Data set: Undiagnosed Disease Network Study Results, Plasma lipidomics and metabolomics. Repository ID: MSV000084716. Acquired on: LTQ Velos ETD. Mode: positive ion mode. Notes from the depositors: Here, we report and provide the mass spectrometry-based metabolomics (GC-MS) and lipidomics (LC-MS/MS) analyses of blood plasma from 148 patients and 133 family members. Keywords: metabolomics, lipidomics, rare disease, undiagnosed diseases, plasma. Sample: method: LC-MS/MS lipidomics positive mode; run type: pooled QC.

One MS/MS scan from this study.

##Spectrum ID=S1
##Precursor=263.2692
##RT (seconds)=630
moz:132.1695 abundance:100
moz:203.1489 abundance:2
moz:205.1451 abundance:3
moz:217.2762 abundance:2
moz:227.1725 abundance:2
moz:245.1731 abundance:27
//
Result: Tentative composition C14H35N2O2+. A better scan would help confirm this. Much of the strong signal is not assigned to this ion.
